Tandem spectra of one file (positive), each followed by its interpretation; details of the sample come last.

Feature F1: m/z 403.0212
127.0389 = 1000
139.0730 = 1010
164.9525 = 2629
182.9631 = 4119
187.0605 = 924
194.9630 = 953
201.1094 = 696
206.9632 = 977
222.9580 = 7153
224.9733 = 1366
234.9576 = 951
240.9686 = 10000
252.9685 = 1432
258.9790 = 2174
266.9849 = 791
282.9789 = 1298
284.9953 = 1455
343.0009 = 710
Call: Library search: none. No confident formula. Mass differences fit C6H10O5 to 240.9686, C6H12O6 to 222.9580. Low-mass fragments fit 127.0389 C6H7O3+. It comes off at 22 s.

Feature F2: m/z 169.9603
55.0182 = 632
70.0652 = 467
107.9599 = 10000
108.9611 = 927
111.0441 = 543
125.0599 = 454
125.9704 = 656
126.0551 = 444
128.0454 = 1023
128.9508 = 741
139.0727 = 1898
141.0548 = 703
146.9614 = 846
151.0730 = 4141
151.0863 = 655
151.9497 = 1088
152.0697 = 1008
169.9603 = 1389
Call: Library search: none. No confident formula. Mass differences fit H2O to 151.9497. It comes off at 27 s.

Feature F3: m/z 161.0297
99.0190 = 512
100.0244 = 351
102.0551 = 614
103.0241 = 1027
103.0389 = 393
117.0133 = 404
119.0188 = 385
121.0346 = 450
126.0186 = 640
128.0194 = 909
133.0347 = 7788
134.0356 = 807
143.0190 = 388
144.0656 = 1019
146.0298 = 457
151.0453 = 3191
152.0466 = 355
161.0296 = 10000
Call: Reads as magnesium adduct ion (MgC4H9O5+). It comes off at 17 s.

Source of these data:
Organism: Alternaria
Mass spectrometer: Q Exactive
Extract: ethyl acetate
Method: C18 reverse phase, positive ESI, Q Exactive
Material: fungal culture extract
Time: 3 weeks
Study: Chemical and Genetic Fungal Diversity
MassIVE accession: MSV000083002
